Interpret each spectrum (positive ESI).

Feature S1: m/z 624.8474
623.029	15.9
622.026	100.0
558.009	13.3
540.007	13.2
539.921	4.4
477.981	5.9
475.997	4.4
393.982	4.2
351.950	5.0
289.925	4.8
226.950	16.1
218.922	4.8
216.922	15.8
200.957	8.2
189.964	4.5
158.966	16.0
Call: Reads as inorganic or metal-containing ion. A better scan would help confirm this. Estimated probability 0.74. RT 9.6 min.

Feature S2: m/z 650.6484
283.290	4.1
282.278	17.3 = C18H36NO+
266.265	4.0
265.274	22.9
264.268	100.0 = C18H34N+
253.269	4.3
252.272	14.2
244.977	6.5
226.948	8.7
158.967	8.5
Call: A weak lead: Cer 42:1;O2, C42H83NO3, [M+H]+. A better scan would help confirm this. Estimated probability 0.67. RT 9.7 min.

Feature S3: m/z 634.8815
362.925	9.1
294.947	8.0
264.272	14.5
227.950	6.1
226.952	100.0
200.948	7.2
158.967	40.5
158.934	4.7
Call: Reads as inorganic or metal-containing ion. Estimated probability 0.80. RT 9.7 min.

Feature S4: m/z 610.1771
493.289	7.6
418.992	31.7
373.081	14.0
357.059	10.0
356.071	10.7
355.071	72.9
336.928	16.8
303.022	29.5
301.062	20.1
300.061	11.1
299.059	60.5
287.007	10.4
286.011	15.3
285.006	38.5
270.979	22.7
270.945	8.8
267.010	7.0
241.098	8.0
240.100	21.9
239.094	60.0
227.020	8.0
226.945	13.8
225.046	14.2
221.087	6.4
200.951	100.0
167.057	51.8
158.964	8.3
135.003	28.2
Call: Reads as siloxane background ion. A better scan would help confirm this. Estimated probability 0.88. RT 9.8 min.

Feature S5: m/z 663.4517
608.398	9.5
608.353	4.2
607.387	21.4
552.327	27.3
551.329	47.3 = C34H48O4P+
497.272	5.0
496.263	29.0
496.192	4.3
495.264	100.0 = C30H40O4P+
495.125	4.3
440.202	11.0
439.201	34.9 = C26H32O4P+
384.145	4.8
383.131	10.1
226.951	5.0
Call: [M+H]+ of C42H63O4P, probably Tris(2,4-di-tert-butylphenyl)phosphate, CC(C)(C)c1ccc(OP(=O)(Oc2ccc(C(C)(C)C)cc2C(C)(C)C)Oc2ccc(C(C)(C)C)cc2C(C)(C)C)c(C(C)(C)C)c1. Class: Organic phosphoric acids and derivatives. Estimated probability 0.82. RT 9.8 min.
Chance of each structure for C42H63O4P [M+H]+: Tris(2,4-di-tert-butylphenyl)phosphate, CC(C)(C)c1ccc(OP(=O)(Oc2ccc(C(C)(C)C)cc2C(C)(C)C)Oc2ccc(C(C)(C)C)cc2C(C)(C)C)c(C(C)(C)C)c1: 0.82 | not listed: 0.18

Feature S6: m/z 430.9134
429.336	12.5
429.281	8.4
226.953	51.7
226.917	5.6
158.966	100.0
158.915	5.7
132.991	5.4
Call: Reads as inorganic or metal-containing ion. Estimated probability 0.80. RT 9.8 min.

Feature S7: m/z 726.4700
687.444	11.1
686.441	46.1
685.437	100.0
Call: Candidate ion formulas, none certain: C39H69NO9P+ 0.09. RT 9.8 min.

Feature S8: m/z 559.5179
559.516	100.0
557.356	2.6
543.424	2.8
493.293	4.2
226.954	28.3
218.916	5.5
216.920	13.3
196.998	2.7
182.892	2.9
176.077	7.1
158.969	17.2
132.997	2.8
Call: Reads as inorganic or metal-containing ion. Estimated probability 0.80. RT 9.9 min.

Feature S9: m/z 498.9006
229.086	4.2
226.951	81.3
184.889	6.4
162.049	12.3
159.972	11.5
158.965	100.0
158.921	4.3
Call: Reads as inorganic or metal-containing ion. Estimated probability 0.80. RT 9.9 min.

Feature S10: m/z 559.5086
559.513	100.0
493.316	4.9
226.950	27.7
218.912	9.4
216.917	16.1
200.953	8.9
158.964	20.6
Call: Reads as inorganic or metal-containing ion. Estimated probability 0.80. RT 9.9 min.

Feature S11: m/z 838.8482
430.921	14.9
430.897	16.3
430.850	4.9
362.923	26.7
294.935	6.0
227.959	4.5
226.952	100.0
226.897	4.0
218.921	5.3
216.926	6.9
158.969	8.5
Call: Probably not a sample metabolite as such: salt cluster ion, C12H8O20F6Na11+. Estimated probability 0.89. RT 9.9 min.

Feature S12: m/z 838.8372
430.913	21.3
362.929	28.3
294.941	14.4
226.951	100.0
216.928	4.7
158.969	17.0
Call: Probably not a sample metabolite as such: salt cluster ion, C12H8O20F6Na11+. Estimated probability 0.89. RT 9.9 min.

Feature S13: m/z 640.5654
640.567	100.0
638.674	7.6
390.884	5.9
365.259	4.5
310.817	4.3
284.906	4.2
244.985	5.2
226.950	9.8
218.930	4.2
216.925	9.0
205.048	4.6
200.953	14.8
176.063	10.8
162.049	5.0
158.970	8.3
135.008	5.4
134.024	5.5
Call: The ion is C40H75NNaO3+. This ion alone may not settle the call. RT 10.0 min.

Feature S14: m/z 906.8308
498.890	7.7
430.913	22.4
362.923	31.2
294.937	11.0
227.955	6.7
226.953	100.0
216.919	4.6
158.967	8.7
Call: Probably not a sample metabolite as such: salt cluster ion, C13H13O26Na14+. A better scan would help confirm this. Estimated probability 0.83. RT 10.2 min.

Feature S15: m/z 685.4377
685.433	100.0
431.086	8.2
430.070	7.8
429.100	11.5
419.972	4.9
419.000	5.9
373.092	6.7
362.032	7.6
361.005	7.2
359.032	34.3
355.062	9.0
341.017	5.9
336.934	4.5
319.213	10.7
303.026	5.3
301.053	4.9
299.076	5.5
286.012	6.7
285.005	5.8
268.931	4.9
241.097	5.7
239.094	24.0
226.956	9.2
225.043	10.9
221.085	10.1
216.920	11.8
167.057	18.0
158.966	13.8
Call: Reads as siloxane background ion. A better scan would help confirm this. Estimated probability 0.93. RT 10.3 min.

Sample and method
Source given for the study: animalia
Instrument: maXis
Preparation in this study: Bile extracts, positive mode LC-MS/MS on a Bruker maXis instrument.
Material: bile
Method: positive mode LC-MS/MS, maXis
Data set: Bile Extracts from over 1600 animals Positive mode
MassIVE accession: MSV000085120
